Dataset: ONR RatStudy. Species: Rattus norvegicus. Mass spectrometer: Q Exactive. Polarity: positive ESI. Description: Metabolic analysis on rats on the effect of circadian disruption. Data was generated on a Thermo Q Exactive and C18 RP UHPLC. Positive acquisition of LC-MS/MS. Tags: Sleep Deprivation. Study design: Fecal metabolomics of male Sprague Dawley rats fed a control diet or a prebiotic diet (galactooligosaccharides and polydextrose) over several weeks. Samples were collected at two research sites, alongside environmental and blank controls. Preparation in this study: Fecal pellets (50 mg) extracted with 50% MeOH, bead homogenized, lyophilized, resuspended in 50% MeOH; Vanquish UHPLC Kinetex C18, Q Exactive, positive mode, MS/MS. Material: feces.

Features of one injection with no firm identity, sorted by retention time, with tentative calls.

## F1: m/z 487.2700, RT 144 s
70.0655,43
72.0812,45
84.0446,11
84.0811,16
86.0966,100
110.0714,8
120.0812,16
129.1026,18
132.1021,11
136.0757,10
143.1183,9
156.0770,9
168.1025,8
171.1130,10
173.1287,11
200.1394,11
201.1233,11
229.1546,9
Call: Fragments with one fitting formula: 120.0812 C8H10N+, 86.0966 C5H12N+, 84.0811 C5H10N+, 84.0446 C4H6NO+, 72.0812 C4H10N+, 70.0655 C4H8N+. Formula: undetermined. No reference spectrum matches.

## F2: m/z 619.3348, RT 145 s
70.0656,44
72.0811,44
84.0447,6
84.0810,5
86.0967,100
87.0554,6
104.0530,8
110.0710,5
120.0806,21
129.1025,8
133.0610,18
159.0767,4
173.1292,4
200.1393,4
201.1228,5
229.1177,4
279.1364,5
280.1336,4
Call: Fragments with one fitting formula: 120.0806 C8H10N+, 87.0554 C3H7N2O+, 86.0967 C5H12N+, 84.0447 C4H6NO+, 72.0811 C4H10N+, 70.0656 C4H8N+. Formula: undetermined. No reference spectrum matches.

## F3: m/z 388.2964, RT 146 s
70.0655,27 <C4H8N+>
72.0811,10 <C4H10N+>
84.0811,7 <C5H10N+>
86.0966,19 <C5H12N+>
108.0809,10 <C7H10N+>
110.0965,8 <C7H12N+>
120.0809,7 <C8H10N+>
127.1232,8 <C7H15N2+>
129.1019,4 <C6H13N2O+>
132.0805,5 <C9H10N+>
262.1801,9 <C16H24NO2+ loss of C7H14N2>
274.1799,16 <C17H24NO2+ loss of C6H14N2>
276.1959,7 <C17H26NO2+ loss of C6H12N2>
300.1954,32 <C19H26NO2+ loss of C4H12N2>
301.1988,7
319.2379,100 <C19H31N2O2+ loss of C4H7N>
320.2414,21
388.2962,21 <precursor>
Call: Tentative composition C23H38N3O2+.

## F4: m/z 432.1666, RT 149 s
70.0655,11 <C4H8N+>
72.0811,25 <C4H10N+>
86.0966,41 <C5H12N+>
118.0864,8 <C5H12NO2+>
120.0810,8 <C8H10N+>
139.0389,7 <C7H7O3+>
159.1129,6
165.0185,18 <C8H5O4+>
173.1286,11
179.0339,13 <C9H7O4+>
183.0288,16 <C8H7O5+>
195.0289,100 <C9H7O5+>
196.0319,10
201.1237,9
285.0765,8 <C16H13O5+ loss of C6H13NO3>
285.1849,7 <C19H25O2+ loss of C3HNO6>
301.0703,22 <C16H13O6+ loss of C6H13NO2>
315.0857,30 <C17H15O6+ loss of C5H11NO2>
Call: Tentative composition C22H26NO8+.

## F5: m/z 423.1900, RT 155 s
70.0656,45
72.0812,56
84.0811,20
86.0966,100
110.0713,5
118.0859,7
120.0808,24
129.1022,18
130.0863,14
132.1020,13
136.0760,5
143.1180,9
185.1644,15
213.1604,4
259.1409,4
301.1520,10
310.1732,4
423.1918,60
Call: Fragments with one fitting formula: 120.0808 C8H10N+, 118.0859 C5H12NO2+, 86.0966 C5H12N+, 84.0811 C5H10N+, 72.0812 C4H10N+, 70.0656 C4H8N+. Formula: undetermined. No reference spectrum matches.

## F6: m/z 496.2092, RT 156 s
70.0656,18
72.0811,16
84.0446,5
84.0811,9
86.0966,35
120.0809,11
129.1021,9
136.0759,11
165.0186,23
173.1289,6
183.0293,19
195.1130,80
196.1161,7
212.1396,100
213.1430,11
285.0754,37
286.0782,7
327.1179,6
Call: Fragments with one fitting formula: 120.0809 C8H10N+, 86.0966 C5H12N+, 84.0811 C5H10N+, 84.0446 C4H6NO+, 72.0811 C4H10N+, 70.0656 C4H8N+. Formula: undetermined. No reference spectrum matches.

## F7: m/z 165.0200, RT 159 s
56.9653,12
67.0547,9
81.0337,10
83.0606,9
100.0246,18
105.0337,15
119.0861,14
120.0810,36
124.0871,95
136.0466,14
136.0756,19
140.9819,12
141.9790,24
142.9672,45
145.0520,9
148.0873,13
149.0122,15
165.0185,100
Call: Formula: undetermined. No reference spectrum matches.

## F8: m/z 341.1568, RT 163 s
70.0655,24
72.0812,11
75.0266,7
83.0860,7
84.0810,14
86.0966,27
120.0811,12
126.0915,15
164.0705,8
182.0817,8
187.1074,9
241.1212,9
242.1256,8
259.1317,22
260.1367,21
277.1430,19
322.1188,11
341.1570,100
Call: Fragments with one fitting formula: 120.0811 C8H10N+, 86.0966 C5H12N+, 84.0810 C5H10N+, 83.0860 C6H11+, 72.0812 C4H10N+, 70.0655 C4H8N+. Formula: undetermined. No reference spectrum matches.
